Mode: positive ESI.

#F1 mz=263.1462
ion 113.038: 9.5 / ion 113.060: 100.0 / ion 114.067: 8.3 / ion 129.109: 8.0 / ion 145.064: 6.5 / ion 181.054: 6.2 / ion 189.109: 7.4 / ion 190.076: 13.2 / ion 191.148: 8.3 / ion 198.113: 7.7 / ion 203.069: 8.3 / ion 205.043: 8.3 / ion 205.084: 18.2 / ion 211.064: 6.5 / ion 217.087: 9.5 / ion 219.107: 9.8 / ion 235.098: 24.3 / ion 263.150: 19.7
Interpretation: Probably MG 9:1;O2, C12H22O6, as [M+H]+. A better scan would help confirm this. Retention 3.1 min.
Peaks: 263.150 = C12H23O6+ precursor; 145.064 = C10H9O+; 113.060 = C6H9O2+; 113.038 = C9H5+

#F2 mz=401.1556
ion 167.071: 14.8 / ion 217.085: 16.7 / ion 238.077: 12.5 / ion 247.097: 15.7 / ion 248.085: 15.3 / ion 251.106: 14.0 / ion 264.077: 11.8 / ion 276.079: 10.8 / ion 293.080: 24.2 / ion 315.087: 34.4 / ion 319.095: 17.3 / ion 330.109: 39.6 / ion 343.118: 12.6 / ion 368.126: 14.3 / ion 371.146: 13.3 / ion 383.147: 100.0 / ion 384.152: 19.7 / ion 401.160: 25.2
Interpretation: Best ion formula, uncertain: C22H25O7+. A better scan would help confirm this. Retention 3.1 min.
Peaks: 401.160 = C22H25O7+ precursor; 383.147 = C22H23O6+ (loss of H2O); 371.146 = C21H23O6+ (loss of CH2O); 343.118 = C19H19O6+ (loss of C3H6O); 319.095 = C20H15O4+ (loss of C2H10O3); 315.087 = C17H15O6+ (loss of C5H10O); 251.106 = C17H15O2+; 247.097 = C14H15O4+; 217.085 = C13H13O3+; 167.071 = C9H11O3+

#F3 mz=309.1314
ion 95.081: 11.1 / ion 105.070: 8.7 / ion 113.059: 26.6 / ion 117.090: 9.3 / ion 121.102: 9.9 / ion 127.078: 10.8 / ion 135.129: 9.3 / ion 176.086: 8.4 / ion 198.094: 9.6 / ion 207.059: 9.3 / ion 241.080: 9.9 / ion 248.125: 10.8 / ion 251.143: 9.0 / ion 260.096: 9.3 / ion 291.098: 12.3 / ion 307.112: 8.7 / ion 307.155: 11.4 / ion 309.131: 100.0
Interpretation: Best ion formula, uncertain: C14H22NaO6+. This spectrum alone may not be enough to confirm it. Retention 3.1 min.

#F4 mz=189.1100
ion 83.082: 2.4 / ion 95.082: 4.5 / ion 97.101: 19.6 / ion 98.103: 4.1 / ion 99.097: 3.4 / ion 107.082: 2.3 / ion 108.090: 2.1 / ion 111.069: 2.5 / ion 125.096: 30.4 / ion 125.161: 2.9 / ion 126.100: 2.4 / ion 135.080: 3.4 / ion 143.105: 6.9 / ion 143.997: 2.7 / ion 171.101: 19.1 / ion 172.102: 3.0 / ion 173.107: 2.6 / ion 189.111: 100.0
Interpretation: C9H17O4+; most likely C9H16O4 as [M+H]+. No structure assigned. A better scan would help confirm this. Retention 3.1 min.
Ranked candidates for C9H16O4 [M+H]+: Azelaic acid, O=C(O)CCCCCCCC(=O)O, p=0.33; not listed, p=0.67
Peaks: 189.111 = C9H17O4+ precursor; 171.101 = C9H15O3+ (loss of H2O); 143.105 = C8H15O2+ (loss of CH2O2); 135.080 = C9H11O+ (loss of 3 H2O); 125.096 = C8H13O+ (loss of CH2O2 + H2O); 97.101 = C7H13+ (loss of C2H4O4)

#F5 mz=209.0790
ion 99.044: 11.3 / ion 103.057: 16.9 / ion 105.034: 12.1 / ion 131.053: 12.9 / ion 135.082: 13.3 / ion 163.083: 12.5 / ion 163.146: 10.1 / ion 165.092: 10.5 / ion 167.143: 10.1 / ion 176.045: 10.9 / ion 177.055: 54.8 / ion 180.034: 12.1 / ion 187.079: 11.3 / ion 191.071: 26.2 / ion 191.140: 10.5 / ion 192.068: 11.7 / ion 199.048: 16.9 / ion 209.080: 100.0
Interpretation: Best ion formula, uncertain: C11H13O4+. Retention 3.1 min.

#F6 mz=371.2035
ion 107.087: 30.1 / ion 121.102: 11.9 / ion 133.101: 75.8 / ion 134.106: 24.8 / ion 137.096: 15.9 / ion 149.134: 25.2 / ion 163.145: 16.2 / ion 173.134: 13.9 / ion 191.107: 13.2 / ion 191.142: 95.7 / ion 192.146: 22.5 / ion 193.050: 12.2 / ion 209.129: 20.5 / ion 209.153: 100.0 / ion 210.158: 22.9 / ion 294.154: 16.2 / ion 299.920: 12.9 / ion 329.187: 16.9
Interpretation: Best ion formula, uncertain: C19H31O7+. Retention 3.0 min.
Peaks: 209.153 = C13H21O2+; 193.050 = C10H9O4+; 191.142 = C13H19O+; 191.107 = C12H15O2+; 173.134 = C13H17+; 149.134 = C11H17+; 137.096 = C9H13O+; 133.101 = C10H13+; 121.102 = C9H13+; 107.087 = C8H11+

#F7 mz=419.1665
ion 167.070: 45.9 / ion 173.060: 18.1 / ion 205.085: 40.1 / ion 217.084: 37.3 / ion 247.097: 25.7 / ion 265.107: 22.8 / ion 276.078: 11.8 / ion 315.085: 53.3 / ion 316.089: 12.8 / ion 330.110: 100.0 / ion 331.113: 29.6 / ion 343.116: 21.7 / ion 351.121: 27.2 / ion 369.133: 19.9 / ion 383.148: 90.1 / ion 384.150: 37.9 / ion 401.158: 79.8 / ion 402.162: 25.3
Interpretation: [M+H]+ of C22H26O8; probably syringaresinol, COc1cc(C2OCC3C(c4cc(OC)c(O)c(OC)c4)OCC23)cc(OC)c1O or a near isomer. Retention 3.1 min.
Ranked candidates for C22H26O8 [M+H]+: syringaresinol, COc1cc(C2OCC3C(c4cc(OC)c(O)c(OC)c4)OCC23)cc(OC)c1O, p=0.50; not listed, p=0.50
Peaks: 401.158 = C22H25O7+ (loss of H2O); 383.148 = C22H23O6+ (loss of 2 H2O); 369.133 = C21H21O6+ (loss of CH6O2); 351.121 = C21H19O5+ (loss of CH8O3); 343.116 = C19H19O6+ (loss of C3H8O2); 315.085 = C17H15O6+; 265.107 = C14H17O5+; 247.097 = C14H15O4+; 217.084 = C13H13O3+; 205.085 = C12H13O3+; 173.060 = C11H9O2+; 167.070 = C9H11O3+

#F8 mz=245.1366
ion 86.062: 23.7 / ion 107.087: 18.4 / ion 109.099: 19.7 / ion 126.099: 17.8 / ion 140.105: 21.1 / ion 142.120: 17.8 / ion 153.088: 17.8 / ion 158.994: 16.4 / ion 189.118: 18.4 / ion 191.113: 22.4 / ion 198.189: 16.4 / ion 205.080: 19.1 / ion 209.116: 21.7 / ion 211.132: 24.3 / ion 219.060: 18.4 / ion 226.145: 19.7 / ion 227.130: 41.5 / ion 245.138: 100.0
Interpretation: Ion formula C12H21O5+; adduct and structure open. A better scan would help confirm this. Retention 3.0 min.

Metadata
Organism or sample type: Homo sapiens
Instrument: maXis
Run details: material: skin swab, chest; clinical group: healthy; time: Week 3; method: reverse phase C18, positive ESI, Maxis Impact II
Project: Lululemon clothes study
MassIVE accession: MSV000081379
